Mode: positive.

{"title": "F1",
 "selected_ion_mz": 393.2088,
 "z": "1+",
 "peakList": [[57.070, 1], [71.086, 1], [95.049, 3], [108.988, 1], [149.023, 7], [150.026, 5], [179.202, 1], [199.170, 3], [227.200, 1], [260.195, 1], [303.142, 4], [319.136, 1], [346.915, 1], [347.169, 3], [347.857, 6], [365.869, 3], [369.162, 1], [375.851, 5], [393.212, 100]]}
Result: Likely Octaethylene glycol, OCCOCCOCCOCCOCCOCCOCCOCCO (C16H34O9, [M+Na]+). Another ion of the same compound would help confirm this. Confidence 0.77. Observed at 1.5 min.
Peak formulas, by exact mass: 393.212: C16H34NaO9+ precursor | 347.169: C14H28NaO8+ (loss of C2H6O) | 319.136: C12H24NaO8+ (loss of C4H10O) | 303.142: C12H24NaO7+ (loss of C4H10O2) | 227.200: C14H27O2+ | 199.170: C12H23O2+ | 149.023: C8H5O3+ | 95.049: C6H7O+ | 71.086: C5H11+ | 57.070: C4H9+

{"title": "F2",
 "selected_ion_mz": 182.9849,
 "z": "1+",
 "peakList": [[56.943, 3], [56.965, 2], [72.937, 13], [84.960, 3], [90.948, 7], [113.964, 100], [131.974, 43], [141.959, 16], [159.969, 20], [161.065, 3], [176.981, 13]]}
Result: Likely inorganic or metal-containing ion. Confidence 0.80. Observed at 1.5 min.

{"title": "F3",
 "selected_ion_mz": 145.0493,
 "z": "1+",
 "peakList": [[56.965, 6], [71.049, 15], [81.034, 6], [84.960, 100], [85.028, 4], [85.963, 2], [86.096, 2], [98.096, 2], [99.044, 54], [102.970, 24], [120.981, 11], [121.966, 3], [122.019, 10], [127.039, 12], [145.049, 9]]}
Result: Best ion formula, uncertain: C6H9O4+. Some main peaks are unassigned, so the spectrum may be mixed. Observed at 1.4 min.

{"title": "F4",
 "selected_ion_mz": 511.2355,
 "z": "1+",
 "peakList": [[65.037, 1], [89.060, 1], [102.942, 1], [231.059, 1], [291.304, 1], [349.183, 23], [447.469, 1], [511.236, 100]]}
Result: Best ion formula, uncertain: C20H40NaO13+. Another ion of the same compound would help confirm this. Confidence 0.63. Observed at 1.5 min.
Peak formulas, by exact mass: 511.236: C20H40NaO13+ precursor | 349.183: C14H30NaO8+

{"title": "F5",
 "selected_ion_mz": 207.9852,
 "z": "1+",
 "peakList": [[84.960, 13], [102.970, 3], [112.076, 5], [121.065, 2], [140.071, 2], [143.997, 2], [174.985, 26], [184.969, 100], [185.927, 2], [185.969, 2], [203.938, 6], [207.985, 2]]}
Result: Likely inorganic or metal-containing ion. Confidence 0.80. Observed at 1.3 min.

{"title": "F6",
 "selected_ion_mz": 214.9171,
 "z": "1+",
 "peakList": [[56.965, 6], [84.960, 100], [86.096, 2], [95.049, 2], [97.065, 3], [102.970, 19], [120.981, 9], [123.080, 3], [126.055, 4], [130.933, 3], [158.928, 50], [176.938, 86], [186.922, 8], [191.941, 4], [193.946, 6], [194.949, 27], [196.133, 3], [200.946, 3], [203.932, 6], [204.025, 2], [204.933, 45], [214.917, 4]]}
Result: Likely inorganic or metal-containing ion. Confidence 0.80. Observed at 1.5 min.

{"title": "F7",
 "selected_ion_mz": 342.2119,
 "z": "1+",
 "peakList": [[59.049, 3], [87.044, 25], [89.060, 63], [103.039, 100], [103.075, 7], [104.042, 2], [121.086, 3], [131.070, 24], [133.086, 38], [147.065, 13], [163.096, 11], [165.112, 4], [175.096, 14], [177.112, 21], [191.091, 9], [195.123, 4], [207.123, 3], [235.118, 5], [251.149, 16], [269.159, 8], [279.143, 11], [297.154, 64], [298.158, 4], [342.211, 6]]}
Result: Tentatively CCOC(=O)COCCOCCOCCOCCOCCO or a related isomer (C14H28O8, [M+NH4]+). Confidence 0.51. Observed at 1.5 min.
Peak formulas, by exact mass: 342.211: C14H32NO8+ precursor | 297.154: C12H25O8+ (loss of C2H7N) | 279.143: C12H23O7+ (loss of C2H9NO) | 269.159: C11H25O7+ (loss of C3H7NO) | 251.149: C11H23O6+ (loss of C3H9NO2) | 177.112: C8H17O4+ | 175.096: C8H15O4+ | 163.096: C7H15O4+ | 147.065: C6H11O4+ | 131.070: C6H11O3+ | 103.075: C5H11O2+ | 103.039: C4H7O3+ | 89.060: C4H9O2+ | 87.044: C4H7O2+
Chance of each structure for C14H28O8 [M+NH4]+: CCOC(=O)COCCOCCOCCOCCOCCO: 42% | not listed: 58%

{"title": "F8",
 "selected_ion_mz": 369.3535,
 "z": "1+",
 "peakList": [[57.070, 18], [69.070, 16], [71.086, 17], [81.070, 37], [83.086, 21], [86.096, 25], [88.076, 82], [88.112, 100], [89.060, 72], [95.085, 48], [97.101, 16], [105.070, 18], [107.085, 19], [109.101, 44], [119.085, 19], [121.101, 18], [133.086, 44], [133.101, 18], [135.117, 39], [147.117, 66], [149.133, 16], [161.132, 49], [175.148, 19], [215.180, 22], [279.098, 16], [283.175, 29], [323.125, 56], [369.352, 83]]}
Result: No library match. Formula: undetermined. Small ions: 161.132 C12H17+, 149.133 C11H17+, 147.117 C11H15+, 135.117 C10H15+, 121.101 C9H13+, 119.085 C9H11+, 109.101 C8H13+, 107.085 C8H11+, 105.070 C8H9+, 97.101 C7H13+, 95.085 C7H11+, 89.060 C4H9O2+, 88.112 C5H14N+, 88.076 C4H10NO+, 86.096 C5H12N+, 83.086 C6H11+, 81.070 C6H9+, 71.086 C5H11+, 69.070 C5H9+, 57.070 C4H9+. Observed at 1.3 min.

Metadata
Species: Homo sapiens
Instrument: Q Exactive
Study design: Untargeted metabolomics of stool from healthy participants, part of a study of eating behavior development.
Method: C18 RP-UHPLC, Q Exactive, positive mode
Material: stool
Clinical group: healthy
Extract: ethanol-water (9:1)
Title: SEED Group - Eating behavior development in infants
Keywords: Metabolomics
